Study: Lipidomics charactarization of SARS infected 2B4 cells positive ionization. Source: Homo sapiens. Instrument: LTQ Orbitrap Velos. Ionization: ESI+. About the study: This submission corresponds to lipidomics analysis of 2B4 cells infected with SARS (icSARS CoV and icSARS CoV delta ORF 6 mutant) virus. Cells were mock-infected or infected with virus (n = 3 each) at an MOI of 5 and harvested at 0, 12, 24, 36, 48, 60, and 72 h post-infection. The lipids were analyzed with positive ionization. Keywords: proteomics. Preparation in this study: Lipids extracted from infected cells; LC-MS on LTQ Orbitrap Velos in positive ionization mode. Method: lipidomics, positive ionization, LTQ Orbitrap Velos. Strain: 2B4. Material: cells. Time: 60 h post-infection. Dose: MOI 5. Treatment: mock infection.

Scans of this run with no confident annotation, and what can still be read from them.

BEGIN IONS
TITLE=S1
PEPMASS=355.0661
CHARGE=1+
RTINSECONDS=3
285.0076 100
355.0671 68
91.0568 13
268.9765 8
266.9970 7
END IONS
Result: Likely siloxane background ion.

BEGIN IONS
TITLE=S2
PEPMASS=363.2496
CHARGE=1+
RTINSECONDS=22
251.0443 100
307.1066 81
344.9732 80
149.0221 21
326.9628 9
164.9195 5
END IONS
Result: Ion formula probably C22H35O4+. Some main peaks are unassigned, so the spectrum may be mixed.

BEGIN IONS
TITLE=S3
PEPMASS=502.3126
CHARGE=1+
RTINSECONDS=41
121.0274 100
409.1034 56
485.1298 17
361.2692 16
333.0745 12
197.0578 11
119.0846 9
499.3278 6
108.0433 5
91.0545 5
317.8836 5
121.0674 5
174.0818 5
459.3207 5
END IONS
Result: Small ions: 119.0846 C9H11+, 108.0433 C6H6NO+. Formula: undetermined. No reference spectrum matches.

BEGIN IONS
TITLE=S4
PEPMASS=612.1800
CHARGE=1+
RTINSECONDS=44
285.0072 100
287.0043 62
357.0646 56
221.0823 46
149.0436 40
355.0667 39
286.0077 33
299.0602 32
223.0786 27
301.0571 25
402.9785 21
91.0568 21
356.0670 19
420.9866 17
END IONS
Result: Small ions: 149.0436 C5H9O5+. Formula: undetermined. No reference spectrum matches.

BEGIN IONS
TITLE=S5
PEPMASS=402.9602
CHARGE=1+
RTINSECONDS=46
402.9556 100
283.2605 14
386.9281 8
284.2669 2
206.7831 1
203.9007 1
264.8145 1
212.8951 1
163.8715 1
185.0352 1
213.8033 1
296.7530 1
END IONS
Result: Likely inorganic or metal-containing ion. This scan alone may not settle the call.

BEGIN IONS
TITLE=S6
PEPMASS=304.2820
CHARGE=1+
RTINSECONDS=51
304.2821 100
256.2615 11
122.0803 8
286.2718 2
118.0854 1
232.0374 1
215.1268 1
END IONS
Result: Tentatively N,N-bis(2-hydroxyethyl)tridecan-1-amine oxide, CCCCCCCCCCCCC[N+]([O-])(CCO)CCO or a related isomer (C17H37NO3, [M+H]+). Likely class: Organonitrogen compounds.
Possible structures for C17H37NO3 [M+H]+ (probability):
0.39 N,N-bis(2-hydroxyethyl)tridecan-1-amine oxide, CCCCCCCCCCCCC[N+]([O-])(CCO)CCO
0.61 not listed
Fragment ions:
304.2821 precursor
286.2718 C17H36NO2+
256.2615 C16H34NO+
122.0803 C4H12NO3+
118.0854 C5H12NO2+

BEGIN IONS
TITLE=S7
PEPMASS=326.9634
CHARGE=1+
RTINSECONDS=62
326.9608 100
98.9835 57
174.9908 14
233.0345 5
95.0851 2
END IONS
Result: Formula candidates: C8H9O10P2+ 0.09. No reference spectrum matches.

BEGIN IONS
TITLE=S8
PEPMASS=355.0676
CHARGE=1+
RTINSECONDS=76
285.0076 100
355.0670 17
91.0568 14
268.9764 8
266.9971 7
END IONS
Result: Likely siloxane background ion.

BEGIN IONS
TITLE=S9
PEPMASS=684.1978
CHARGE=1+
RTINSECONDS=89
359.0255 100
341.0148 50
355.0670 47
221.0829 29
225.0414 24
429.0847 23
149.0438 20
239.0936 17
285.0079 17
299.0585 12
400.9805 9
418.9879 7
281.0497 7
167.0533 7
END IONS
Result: Likely siloxane background ion.

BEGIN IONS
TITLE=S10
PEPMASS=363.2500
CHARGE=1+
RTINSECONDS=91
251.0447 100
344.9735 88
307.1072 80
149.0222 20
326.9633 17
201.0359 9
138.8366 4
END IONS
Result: Ion formula probably C22H35O4+. Some main peaks are unassigned, so the spectrum may be mixed.

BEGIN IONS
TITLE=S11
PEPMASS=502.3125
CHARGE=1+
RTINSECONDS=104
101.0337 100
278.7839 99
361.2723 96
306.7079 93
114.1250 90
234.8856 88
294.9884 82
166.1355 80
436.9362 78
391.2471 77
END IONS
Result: Ion formula probably C29H44NO6+. This scan alone may not settle the call. Some main peaks are unassigned, so the spectrum may be mixed.

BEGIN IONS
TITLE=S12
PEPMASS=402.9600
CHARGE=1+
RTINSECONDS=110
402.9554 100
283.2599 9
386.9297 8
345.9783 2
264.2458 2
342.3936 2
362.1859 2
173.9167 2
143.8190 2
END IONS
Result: Likely inorganic or metal-containing ion.

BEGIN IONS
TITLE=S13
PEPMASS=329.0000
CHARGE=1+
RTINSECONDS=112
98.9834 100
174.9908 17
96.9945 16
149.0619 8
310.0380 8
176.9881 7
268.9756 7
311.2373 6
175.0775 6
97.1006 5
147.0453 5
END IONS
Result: Ion formula probably C10H14KN2O4S2+.
Possible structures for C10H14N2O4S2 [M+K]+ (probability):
0.42 sultiame, NS(=O)(=O)c1ccc(N2CCCCS2(=O)=O)cc1
0.58 not listed
Fragment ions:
149.0619 C6H13O2S+
98.9834 C2H4KO2+
97.1006 C7H13+
96.9945 CH5O3S+

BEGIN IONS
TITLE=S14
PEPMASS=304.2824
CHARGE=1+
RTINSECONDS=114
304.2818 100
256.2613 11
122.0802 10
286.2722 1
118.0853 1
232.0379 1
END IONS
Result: Tentatively N,N-bis(2-hydroxyethyl)tridecan-1-amine oxide, CCCCCCCCCCCCC[N+]([O-])(CCO)CCO or a related isomer (C17H37NO3, [M+H]+). Likely class: Organonitrogen compounds.
Possible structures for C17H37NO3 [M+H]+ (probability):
0.39 N,N-bis(2-hydroxyethyl)tridecan-1-amine oxide, CCCCCCCCCCCCC[N+]([O-])(CCO)CCO
0.61 not listed
Fragment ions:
304.2818 precursor
286.2722 C17H36NO2+
256.2613 C16H34NO+
122.0802 C4H12NO3+
118.0853 C5H12NO2+

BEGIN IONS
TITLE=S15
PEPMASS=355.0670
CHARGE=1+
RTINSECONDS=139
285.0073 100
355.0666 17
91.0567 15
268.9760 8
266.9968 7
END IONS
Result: Likely siloxane background ion.

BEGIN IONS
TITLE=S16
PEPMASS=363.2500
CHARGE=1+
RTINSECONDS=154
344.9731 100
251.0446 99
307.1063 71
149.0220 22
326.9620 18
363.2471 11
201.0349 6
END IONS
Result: Ion formula probably C22H35O4+. Some main peaks are unassigned, so the spectrum may be mixed.

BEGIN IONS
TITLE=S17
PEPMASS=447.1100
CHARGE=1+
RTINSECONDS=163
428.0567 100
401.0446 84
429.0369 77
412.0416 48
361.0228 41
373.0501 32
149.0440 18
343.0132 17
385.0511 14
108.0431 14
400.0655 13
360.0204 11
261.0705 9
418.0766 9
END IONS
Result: Small ions: 108.0431 C6H6NO+. Formula: undetermined. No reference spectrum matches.

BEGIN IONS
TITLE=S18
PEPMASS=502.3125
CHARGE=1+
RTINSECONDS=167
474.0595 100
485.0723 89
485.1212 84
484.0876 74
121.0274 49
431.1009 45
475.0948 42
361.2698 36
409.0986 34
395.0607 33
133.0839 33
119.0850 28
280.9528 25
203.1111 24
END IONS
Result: Ion formula probably C29H44NO6+. This scan alone may not settle the call.

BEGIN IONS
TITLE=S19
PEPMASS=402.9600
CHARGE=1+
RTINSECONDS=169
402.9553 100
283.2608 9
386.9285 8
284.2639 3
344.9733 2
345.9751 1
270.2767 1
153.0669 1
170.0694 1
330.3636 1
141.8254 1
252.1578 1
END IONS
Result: Likely inorganic or metal-containing ion. This scan alone may not settle the call.

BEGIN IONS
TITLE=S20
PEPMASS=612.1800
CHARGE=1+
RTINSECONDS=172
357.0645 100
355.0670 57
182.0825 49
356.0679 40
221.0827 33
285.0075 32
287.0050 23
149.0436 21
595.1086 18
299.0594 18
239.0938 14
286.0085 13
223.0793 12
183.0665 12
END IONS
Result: Likely siloxane background ion. This scan alone may not settle the call.

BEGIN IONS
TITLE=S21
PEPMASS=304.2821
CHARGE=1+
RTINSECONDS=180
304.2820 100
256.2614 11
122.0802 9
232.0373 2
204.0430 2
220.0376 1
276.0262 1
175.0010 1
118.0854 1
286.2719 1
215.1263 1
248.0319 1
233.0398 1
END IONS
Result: Tentatively N,N-bis(2-hydroxyethyl)tridecan-1-amine oxide, CCCCCCCCCCCCC[N+]([O-])(CCO)CCO or a related isomer (C17H37NO3, [M+H]+). Likely class: Organonitrogen compounds.
Possible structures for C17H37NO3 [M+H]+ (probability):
0.66 N,N-bis(2-hydroxyethyl)tridecan-1-amine oxide, CCCCCCCCCCCCC[N+]([O-])(CCO)CCO
0.03 CC(C)CCCCCCCCCC[N+]([O-])(CCO)CCO (in silico)
0.31 not listed
Fragment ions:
304.2820 precursor
286.2719 C17H36NO2+
256.2614 C16H34NO+
122.0802 C4H12NO3+
118.0854 C5H12NO2+

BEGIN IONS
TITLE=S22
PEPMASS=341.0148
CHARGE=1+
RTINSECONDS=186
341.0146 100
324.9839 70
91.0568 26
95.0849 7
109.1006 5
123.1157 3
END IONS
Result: Small ions: 109.1006 C8H13+, 95.0849 C7H11+. Formula candidates: C14H14ClN2O2S2+ 0.42. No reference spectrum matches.

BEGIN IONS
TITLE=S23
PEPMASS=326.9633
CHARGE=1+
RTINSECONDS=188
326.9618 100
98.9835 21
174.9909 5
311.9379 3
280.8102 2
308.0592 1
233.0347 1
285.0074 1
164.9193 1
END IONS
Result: Formula: undetermined. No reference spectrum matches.

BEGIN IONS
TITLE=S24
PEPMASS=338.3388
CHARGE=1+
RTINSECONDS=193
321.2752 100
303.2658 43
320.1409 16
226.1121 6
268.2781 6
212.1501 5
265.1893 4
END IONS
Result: The ion is C22H44NO+. This scan alone may not settle the call. Some main peaks are unassigned, so the spectrum may be mixed.

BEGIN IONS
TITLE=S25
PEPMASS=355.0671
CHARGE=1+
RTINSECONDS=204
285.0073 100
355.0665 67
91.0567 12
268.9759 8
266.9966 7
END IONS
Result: Likely siloxane background ion.

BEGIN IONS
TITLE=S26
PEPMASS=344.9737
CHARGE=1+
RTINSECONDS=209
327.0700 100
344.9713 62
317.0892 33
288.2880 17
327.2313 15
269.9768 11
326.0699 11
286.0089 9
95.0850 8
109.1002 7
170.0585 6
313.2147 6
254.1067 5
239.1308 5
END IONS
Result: Small ions: 109.1002 C8H13+, 95.0850 C7H11+. Formula: undetermined. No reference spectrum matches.

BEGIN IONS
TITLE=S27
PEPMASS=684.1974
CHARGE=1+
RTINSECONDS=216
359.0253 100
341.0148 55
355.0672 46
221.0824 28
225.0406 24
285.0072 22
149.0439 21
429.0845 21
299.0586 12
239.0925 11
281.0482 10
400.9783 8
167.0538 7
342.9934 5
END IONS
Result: Likely siloxane background ion.

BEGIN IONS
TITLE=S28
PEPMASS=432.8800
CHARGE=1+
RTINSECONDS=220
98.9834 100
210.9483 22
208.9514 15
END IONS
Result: Likely inorganic or metal-containing ion.

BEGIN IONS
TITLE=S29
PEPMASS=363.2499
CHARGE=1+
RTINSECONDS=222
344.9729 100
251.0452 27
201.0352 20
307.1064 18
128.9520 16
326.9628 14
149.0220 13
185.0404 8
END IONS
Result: Ion formula probably C22H35O4+. Some main peaks are unassigned, so the spectrum may be mixed.
